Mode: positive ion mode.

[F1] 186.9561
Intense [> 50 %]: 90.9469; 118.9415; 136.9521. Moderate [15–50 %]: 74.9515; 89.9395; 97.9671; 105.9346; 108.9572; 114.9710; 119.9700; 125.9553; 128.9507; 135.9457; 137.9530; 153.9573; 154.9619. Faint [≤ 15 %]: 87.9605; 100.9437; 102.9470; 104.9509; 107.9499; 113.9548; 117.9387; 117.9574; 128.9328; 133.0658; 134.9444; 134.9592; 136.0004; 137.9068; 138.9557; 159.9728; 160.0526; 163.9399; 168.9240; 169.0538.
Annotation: Likely inorganic or metal-containing ion. This scan alone may not settle the call. Estimated probability 0.78. RT = 0.2 min

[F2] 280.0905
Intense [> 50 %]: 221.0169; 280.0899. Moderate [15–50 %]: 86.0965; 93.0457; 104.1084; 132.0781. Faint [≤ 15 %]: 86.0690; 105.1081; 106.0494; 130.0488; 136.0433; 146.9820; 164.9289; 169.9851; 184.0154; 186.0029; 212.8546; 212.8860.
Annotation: Likely Glycero-3-phosphocholine, C[N+](C)(C)CCOP(=O)([O-])OCC(O)CO or a close isomer (C8H20NO6P, [M+Na]+). Class: Glycerophospholipids. Estimated probability 0.83. RT = 0.3 min.
Structure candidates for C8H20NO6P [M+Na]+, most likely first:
Glycero-3-phosphocholine, C[N+](C)(C)CCOP(=O)([O-])OCC(O)CO: 0.33
beta-glycerylphosphocholine, C[N+](C)(C)CCOP(=O)([O-])OC(CO)CO: 0.04
not listed: 0.63
Annotated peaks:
86.0965: C5H12N+
106.0494: C3H8NO3+
130.0488: C5H8NO3+
221.0169: C5H11NaO6P+ loss of C3H9N
280.0899: C8H20NNaO6P+ (precursor)

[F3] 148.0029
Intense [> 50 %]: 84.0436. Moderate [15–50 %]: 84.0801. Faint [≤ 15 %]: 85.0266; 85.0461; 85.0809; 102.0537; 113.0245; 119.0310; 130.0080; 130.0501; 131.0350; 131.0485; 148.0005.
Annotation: Ion formula probably C2H7NNaO3S+. This spectrum alone may not be enough to confirm it. Some main peaks are unassigned, so the spectrum may be mixed. RT = 0.3 min

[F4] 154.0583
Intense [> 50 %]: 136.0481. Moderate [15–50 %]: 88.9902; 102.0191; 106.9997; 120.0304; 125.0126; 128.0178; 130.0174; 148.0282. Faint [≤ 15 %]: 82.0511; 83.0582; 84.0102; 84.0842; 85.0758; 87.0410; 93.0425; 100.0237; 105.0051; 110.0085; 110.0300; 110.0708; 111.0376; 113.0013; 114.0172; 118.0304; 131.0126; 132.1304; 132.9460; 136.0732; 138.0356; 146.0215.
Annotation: Ion formula probably C4H9N3NaO2+. This scan alone may not settle the call. Some main peaks are unassigned, so the spectrum may be mixed. RT = 0.3 min

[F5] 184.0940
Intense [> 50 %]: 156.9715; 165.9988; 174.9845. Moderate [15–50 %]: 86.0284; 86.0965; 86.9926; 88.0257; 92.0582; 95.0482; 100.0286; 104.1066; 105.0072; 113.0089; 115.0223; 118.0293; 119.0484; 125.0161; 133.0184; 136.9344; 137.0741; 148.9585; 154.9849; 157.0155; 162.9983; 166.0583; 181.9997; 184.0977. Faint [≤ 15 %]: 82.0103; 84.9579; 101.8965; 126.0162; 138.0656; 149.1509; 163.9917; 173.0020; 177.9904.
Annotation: Ion formula probably C7H15NNaO3+. This ion alone may not settle the call. Some main peaks are unassigned, so the spectrum may be mixed. RT = 0.3 min

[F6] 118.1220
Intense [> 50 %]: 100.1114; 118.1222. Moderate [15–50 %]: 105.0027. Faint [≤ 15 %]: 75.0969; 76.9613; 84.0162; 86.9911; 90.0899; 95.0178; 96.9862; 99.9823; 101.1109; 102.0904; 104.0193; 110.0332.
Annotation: Tentatively N,N-Diethylethanolamine, CCN(CC)CCO (C6H15NO, [M+H]+). Estimated probability 0.55. RT = 0.4 min.
Structure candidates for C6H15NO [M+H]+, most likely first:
N,N-Diethylethanolamine, CCN(CC)CCO: 0.55
not listed: 0.45
Annotated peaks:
90.0899: C4H12NO+ loss of C2H4
100.1114: C6H14N+ loss of H2O
102.0904: C5H12NO+ loss of CH4
118.1222: C6H16NO+ (precursor)

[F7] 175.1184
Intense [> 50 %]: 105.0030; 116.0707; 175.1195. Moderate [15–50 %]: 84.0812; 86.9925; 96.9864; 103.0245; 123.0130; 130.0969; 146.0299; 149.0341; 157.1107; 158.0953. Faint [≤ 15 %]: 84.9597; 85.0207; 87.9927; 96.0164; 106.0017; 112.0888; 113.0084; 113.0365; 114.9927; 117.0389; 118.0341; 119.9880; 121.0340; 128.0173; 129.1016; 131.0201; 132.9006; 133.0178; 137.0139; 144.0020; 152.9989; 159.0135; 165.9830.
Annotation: Tentatively Arginine, NC(N)=NCCCC(N)C(=O)O (C6H14N4O2, [M+H]+). RT = 0.4 min

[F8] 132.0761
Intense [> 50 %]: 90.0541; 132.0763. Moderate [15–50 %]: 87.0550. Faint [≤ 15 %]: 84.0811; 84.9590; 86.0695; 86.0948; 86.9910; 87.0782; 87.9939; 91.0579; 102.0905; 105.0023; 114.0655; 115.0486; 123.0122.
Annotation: Likely Creatine, CN(CC(=O)O)C(=N)N (C4H9N3O2, [M+H]+). Class: Carboxylic acids and derivatives. Estimated probability 0.85. RT = 0.4 min.
Structure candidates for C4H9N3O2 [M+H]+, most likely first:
Creatine, CN(CC(=O)O)C(=N)N: 0.85
not listed: 0.15
Annotated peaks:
87.0550: C3H7N2O+ loss of CH3NO
90.0541: C3H8NO2+ loss of CH2N2
114.0655: C4H8N3O+ loss of H2O
132.0763: C4H10N3O2+ (precursor)

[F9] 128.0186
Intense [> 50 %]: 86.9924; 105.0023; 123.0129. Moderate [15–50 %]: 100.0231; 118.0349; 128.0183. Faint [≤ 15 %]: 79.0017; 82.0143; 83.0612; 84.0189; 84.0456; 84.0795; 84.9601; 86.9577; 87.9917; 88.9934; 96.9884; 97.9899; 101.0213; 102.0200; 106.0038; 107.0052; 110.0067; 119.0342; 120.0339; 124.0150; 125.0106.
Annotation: Reads as magnesium adduct ion (MgC3H6NO3+). Estimated probability 0.66. RT = 0.4 min

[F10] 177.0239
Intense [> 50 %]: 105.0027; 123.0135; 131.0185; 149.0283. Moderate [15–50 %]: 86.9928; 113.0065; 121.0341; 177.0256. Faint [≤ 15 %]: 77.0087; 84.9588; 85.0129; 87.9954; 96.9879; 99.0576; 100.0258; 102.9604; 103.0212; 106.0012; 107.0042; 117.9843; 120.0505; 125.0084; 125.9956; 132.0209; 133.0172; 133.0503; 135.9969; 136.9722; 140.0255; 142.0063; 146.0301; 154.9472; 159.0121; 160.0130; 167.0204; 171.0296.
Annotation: Precursor loses H2O to 159.0121, CO to 149.0283, CH2O2 to 131.0185, CH2O2 + H2O to 113.0065. RT = 0.4 min

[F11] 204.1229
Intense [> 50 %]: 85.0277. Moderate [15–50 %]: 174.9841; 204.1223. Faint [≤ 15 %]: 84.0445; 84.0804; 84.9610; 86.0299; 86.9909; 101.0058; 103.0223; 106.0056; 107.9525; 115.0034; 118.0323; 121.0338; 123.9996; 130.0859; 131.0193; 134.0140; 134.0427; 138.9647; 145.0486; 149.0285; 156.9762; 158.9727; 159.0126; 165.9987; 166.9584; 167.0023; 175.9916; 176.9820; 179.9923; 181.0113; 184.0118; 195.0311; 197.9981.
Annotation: Ion formula C9H18NO4+; adduct and structure open. This scan alone may not settle the call. Estimated probability 0.98. RT = 0.4 min.
Annotated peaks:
84.0804: C5H10N+
85.0277: C4H5O2+
145.0486: C6H9O4+ loss of C3H9N
204.1223: C9H18NO4+ (precursor)

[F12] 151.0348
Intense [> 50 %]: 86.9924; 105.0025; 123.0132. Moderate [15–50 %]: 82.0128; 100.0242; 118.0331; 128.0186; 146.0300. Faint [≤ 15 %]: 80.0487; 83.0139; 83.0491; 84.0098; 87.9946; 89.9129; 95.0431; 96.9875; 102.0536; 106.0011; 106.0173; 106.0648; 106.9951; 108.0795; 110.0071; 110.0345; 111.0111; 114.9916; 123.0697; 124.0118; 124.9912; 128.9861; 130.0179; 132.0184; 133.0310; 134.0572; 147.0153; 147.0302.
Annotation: Reads as magnesium adduct ion (MgC5H7N2O2+). Estimated probability 0.59. RT = 0.4 min

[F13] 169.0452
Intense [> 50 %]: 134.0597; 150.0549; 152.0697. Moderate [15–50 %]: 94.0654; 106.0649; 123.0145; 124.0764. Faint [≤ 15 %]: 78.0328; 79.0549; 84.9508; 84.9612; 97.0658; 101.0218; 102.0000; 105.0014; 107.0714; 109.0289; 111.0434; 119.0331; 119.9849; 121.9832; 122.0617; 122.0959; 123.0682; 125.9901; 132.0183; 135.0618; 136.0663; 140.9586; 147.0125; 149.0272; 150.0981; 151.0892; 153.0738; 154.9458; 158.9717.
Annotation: By mass alone: 94.0654 C6H8N+. RT = 0.4 min

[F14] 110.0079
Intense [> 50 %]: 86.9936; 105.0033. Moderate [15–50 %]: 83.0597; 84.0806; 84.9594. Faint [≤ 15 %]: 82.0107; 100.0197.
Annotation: Reads as magnesium adduct ion (MgC3H4NO2+). Estimated probability 0.79. RT = 0.4 min

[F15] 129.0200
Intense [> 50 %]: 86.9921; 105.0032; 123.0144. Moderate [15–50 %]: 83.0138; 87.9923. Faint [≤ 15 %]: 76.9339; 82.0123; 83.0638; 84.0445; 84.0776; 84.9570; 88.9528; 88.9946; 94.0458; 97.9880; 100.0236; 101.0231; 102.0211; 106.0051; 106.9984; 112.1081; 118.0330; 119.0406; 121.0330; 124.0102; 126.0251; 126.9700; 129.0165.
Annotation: Precursor loses CH2O2 to 83.0138. By mass alone: 83.0138 C4H3O2+. RT = 0.4 min

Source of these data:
Sample origin: Mus musculus
MS platform: maXis
Health: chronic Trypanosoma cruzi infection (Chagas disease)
Material: heart tissue
Data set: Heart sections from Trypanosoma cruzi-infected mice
